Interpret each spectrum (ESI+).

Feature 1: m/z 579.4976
81.0700:100[C6H9+] 95.0855:100[C7H11+] 69.0702:89[C5H9+] 109.1011:85[C8H13+] 97.1012:73[C7H13+] 83.0856:64[C6H11+] 67.0545:56[C5H7+] 245.2263:56[C18H29+] 123.1168:54[C9H15+] 263.2367:46[C18H31O+] 111.1168:37[C8H15+] 279.2316:33[C18H31O2+] 161.1323:31[C12H17+] 147.1169:29[C11H15+] 57.0703:28[C4H9+] 107.0857:27[C8H11+] 133.1012:27 119.0855:26[C9H11+] 55.0547:26[C4H7+] 121.1013:25[C9H13+] 137.1323:24[C10H17+] 179.1427:23[C12H19O+] 135.1167:22[C10H15+] 175.1485:22[C13H19+] 149.1326:21[C11H17+] 163.1480:19[C12H19+] 93.0697:18[C7H9+] 125.1326:16[C9H17+] 165.1276:16[C11H17O+] 105.0696:15[C8H9+] 71.0858:14[C5H11+] 447.3454:12 151.1115:12[C10H15O+] 137.0960:12[C9H13O+] 189.1632:11[C14H21+] 167.1429:11[C11H19O+]
ID: Best ion formula, uncertain: C36H67O5+. Another ion of the same compound would help confirm this. Estimated probability 0.86. RT 560 s.

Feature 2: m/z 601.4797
601.4811:100[precursor] 321.2395:29[C18H34NaO3+] 319.2242:16[C18H32NaO3+] 524.3656:2 136.9805:2
ID: Best ion formula, uncertain: C36H66NaO5+. Estimated probability 0.87. RT 561 s.

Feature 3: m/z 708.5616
227.2006:100[C14H27O2+] 199.1691:17[C12H23O2+] 255.2316:16[C16H31O2+] 171.1379:16[C10H19O2+] 283.2625:14[C18H35O2+] 228.2039:6
ID: [M+NH4]+ of C38H74O10; a weak lead is CCCCCCCCCCCC(=O)OCCOCCOCCOCCOCCOCCOCCOC(=O)CCCCCCCCCCC or something close to it. Estimated probability 0.67. RT 563 s.
Chance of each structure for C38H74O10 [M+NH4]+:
CCCCCCCCCCCC(=O)OCCOCCOCCOCCOCCOCCOCCOC(=O)CCCCCCCCCCC (0.67)
other (0.33)

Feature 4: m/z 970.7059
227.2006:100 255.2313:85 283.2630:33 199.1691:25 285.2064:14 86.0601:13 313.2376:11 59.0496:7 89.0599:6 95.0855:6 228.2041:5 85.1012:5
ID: Fragments with one fitting formula: 95.0855 C7H11+, 89.0599 C4H9O2+, 86.0601 C4H8NO+, 59.0496 C3H7O+. RT 566 s.

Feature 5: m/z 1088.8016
255.2312:100[C16H31O2+] 227.2004:98[C14H27O2+] 199.1688:75[C12H23O2+] 283.2624:51[C18H35O2+] 81.0697:8[C6H9+] 95.0857:8[C7H11+] 200.1729:8 311.3233:7 678.9775:7 63.9415:6 68.9379:5
ID: Best ion formula, uncertain: C56H114NO18+. Estimated probability 0.58. RT 567 s.
Chance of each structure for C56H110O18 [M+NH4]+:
CCCCCCCCCCCCCC(=O)OCCOCCOCCOCCOCCOCCOCCOCCOCCOCCOCCOCCOCCOCCOCCOC(=O)CCCCCCCCCCC (in silico) (0.18)
other (0.82)

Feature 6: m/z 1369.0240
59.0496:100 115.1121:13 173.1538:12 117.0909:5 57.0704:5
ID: Fragments with one fitting formula: 173.1538 C10H21O2+, 117.0909 C6H13O2+, 115.1121 C7H15O+, 59.0496 C3H7O+. RT 567 s.

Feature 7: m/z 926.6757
227.2006:100[C14H27O2+] 255.2316:85[C16H31O2+] 283.2624:23[C18H35O2+] 199.1692:19[C12H23O2+] 285.2052:11[C16H29O4+] 313.2371:9[C18H33O4+] 228.2032:7 59.0496:7[C3H7O+]
ID: Best ion formula, uncertain: C48H96NO15+. Estimated probability 0.51. RT 568 s.

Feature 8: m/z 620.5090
171.1379:100[C10H19O2+] 283.2626:100[C18H35O2+] 227.2006:71[C14H27O2+] 255.2323:13[C16H31O2+] 199.1696:12[C12H23O2+] 284.2668:9 57.0704:6[C4H9+] 172.1411:5
ID: [M+NH4]+ of C34H66O8; a weak lead is CCCCCCCCCCCCCCCC(=O)OCCOCCOCCOCCOCCOC(=O)CCCCCCC or something close to it. Estimated probability 0.52. RT 568 s.
Chance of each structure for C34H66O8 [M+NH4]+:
CCCCCCCCCCCC(=O)OCCOCCOCCOCCOCCOC(=O)CCCCCCCCCCC (0.30)
CCCCCCCCCCCCCCCC(=O)OCCOCCOCCOCCOCCOC(=O)CCCCCCC (0.30)
CCCCCCCCCCCCCCCC(=O)OCCOCCOCCOCCOCCOC(=O)C(CC)CCCC (0.04)
other (0.36)

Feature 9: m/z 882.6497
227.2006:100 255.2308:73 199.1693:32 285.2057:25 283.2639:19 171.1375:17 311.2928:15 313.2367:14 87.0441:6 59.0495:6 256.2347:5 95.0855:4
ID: Fragments with one fitting formula: 87.0441 C4H7O2+, 59.0495 C3H7O+. RT 570 s.

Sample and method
Organism: Homo sapiens
Acquired on: Q Exactive
Study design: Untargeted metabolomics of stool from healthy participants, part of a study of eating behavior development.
Run details: extract: ethanol-water (9:1); method: C18 RP-UHPLC, Q Exactive, positive mode; clinical group: healthy; material: stool
Data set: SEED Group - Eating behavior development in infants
Tags: Metabolomics
MassIVE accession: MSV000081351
